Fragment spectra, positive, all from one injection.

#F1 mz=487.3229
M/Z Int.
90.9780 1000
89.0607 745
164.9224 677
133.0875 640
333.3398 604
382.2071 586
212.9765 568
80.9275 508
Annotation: Best ion formula, uncertain: C24H48NaO8+. Another ion of the same compound would help confirm this. RT 7.3 min.

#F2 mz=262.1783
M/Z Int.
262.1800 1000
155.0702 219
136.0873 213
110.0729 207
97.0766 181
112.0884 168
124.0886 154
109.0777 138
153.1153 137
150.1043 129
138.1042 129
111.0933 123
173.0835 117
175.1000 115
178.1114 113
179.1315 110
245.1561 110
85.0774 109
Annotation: Best ion formula, uncertain: C16H24NO2+. Estimated probability 0.81. RT 10.6 min.
Peak formulas, by exact mass: m/z 245.1561 C16H21O2+; m/z 262.1800 C16H24NO2+ (precursor)

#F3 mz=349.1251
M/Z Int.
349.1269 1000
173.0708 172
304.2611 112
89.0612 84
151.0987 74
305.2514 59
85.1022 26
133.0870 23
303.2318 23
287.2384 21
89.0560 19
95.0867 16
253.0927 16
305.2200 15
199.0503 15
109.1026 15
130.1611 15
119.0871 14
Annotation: Low-mass fragments fit 119.0871 C9H11+, 109.1026 C8H13+, 95.0867 C7H11+, 89.0612 C4H9O2+, 85.1022 C6H13+. Commonly read as 89.0612 (polyethylene glycol unit), though other structures fit. RT 9.0 min.

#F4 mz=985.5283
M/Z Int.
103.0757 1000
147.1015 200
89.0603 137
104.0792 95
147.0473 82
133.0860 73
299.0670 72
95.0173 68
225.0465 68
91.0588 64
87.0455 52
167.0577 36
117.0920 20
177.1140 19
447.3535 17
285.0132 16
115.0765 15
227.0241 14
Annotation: Low-mass fragments fit 89.0603 C4H9O2+, 87.0455 C4H7O2+. RT 9.9 min.

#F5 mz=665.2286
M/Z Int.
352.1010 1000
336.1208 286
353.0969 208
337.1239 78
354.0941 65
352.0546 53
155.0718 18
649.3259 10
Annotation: Candidate ion formulas, none certain: C28H41O18+ (score 0.35, explains 97%). RT 5.2 min.

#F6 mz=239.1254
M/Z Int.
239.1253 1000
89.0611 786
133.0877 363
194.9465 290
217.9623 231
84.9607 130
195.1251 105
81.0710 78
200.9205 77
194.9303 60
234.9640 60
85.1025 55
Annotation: Low-mass fragments fit 89.0611 C4H9O2+, 85.1025 C6H13+, 81.0710 C6H9+. Commonly read as 89.0611 (polyethylene glycol unit), though other structures fit. RT 2.9 min.

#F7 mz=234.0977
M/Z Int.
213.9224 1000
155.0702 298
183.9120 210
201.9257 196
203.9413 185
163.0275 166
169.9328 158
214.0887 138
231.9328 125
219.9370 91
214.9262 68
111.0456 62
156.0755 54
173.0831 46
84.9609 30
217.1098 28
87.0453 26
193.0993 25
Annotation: Best ion formula, uncertain: C9H16NO6+. This spectrum alone may not be enough to confirm it. Much of the strong signal is not assigned to this ion. RT 0.7 min.

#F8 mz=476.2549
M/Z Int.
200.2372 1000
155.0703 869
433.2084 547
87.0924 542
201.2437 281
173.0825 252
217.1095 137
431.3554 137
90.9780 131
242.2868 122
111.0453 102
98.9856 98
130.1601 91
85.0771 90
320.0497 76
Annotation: Low-mass fragments fit 130.1601 C8H20N+, 87.0924 C4H11N2+, 85.0771 C4H9N2+. RT 9.1 min.

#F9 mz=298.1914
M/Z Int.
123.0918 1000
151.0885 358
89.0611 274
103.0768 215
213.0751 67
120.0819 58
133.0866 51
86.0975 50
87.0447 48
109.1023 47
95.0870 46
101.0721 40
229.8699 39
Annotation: Best ion formula, uncertain: C18H24N3O+. Estimated probability 0.51. RT 2.7 min.
Peak formulas, by exact mass: m/z 86.0975 C5H12N+; m/z 95.0870 C7H11+; m/z 109.1023 C8H13+; m/z 120.0819 C8H10N+; m/z 123.0918 C7H11N2+; m/z 151.0885 C8H11N2O+

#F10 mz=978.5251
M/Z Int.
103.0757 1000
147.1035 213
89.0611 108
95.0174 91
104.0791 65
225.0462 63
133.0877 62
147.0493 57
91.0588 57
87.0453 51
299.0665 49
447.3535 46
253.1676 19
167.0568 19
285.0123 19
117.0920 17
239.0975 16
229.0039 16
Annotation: Low-mass fragments fit 89.0611 C4H9O2+, 87.0453 C4H7O2+. RT 10.1 min.

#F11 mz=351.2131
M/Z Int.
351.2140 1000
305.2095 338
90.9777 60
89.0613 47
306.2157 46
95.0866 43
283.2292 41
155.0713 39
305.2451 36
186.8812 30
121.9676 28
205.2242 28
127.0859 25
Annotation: Neutral losses: CH2O2 to 305.2095. Low-mass fragments fit 95.0866 C7H11+, 89.0613 C4H9O2+. Candidate ion formulas, none certain: C15H31N2O7+ (score 0.38, explains 58%); C18H32NaO5+ (score 0.08, explains 60%). RT 6.8 min.

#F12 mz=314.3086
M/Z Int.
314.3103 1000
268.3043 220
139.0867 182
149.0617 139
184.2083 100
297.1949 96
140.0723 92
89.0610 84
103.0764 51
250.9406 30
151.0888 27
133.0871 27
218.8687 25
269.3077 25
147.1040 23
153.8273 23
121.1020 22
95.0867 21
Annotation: Neutral losses: CH2O2 to 268.3043. Low-mass fragments fit 95.0867 C7H11+, 89.0610 C4H9O2+. Commonly read as 89.0610 (polyethylene glycol unit), though other structures fit. RT 4.9 min.

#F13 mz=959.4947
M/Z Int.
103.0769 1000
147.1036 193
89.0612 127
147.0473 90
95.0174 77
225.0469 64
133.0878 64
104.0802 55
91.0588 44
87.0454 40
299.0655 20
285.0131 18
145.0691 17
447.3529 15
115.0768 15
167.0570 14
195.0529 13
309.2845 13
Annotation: Low-mass fragments fit 103.0769 C5H11O2+, 89.0612 C4H9O2+. RT 10.0 min.

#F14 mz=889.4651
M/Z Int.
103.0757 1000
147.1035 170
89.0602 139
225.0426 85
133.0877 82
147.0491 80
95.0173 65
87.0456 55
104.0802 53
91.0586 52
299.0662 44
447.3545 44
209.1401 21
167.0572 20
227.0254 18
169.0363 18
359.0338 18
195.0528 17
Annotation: Low-mass fragments fit 89.0602 C4H9O2+, 87.0456 C4H7O2+. RT 10.2 min.

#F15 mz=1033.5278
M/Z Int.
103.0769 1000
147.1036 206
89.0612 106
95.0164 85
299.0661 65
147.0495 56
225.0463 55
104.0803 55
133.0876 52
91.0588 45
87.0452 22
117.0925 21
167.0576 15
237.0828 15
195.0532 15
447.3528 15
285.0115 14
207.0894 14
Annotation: Low-mass fragments fit 103.0769 C5H11O2+, 89.0612 C4H9O2+. RT 10.0 min.

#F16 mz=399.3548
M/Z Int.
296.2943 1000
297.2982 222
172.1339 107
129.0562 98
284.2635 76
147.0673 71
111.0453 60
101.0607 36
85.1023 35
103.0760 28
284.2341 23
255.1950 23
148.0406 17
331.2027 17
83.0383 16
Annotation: Likely pendecamaine, CCCCCCCCCCCCCCCC(=O)NCCC[N+](C)(C)CC(=O)[O-] or a close isomer (C23H46N2O3, [M+H]+). Estimated probability 0.79. RT 6.0 min.
Structure candidates for C23H46N2O3 [M+H]+, most likely first: pendecamaine, CCCCCCCCCCCCCCCC(=O)NCCC[N+](C)(C)CC(=O)[O-] 0.79; not listed 0.21
Peak formulas, by exact mass: m/z 111.0453 C6H7O2+; m/z 129.0562 C6H9O3+; m/z 172.1339 C9H18NO2+; m/z 296.2943 C19H38NO+

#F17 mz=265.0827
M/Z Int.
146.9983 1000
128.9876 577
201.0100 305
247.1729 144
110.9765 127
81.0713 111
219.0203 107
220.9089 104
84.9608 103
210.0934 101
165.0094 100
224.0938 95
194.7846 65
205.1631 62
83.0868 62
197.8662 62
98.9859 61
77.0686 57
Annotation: Likely metal adduct ion. Estimated probability 0.55. RT 5.3 min.

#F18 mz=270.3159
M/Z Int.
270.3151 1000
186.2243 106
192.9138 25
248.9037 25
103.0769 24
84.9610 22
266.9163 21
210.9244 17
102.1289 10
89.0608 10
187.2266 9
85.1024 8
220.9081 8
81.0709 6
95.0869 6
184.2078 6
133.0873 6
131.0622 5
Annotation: Best ion formula, uncertain: C18H40N+. RT 4.1 min.

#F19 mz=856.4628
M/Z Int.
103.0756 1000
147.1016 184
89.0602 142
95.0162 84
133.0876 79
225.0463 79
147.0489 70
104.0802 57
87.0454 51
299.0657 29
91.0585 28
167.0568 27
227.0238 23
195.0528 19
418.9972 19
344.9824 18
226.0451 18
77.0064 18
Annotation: Low-mass fragments fit 89.0602 C4H9O2+, 87.0454 C4H7O2+. RT 9.9 min.

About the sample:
Mass spectrometer: Q Exactive
Preparation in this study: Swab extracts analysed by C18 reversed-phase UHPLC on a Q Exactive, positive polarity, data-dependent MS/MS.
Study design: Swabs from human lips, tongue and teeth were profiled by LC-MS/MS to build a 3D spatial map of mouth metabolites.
Run type: standard
Method: C18 RP-UHPLC, Q Exactive, positive mode
Study: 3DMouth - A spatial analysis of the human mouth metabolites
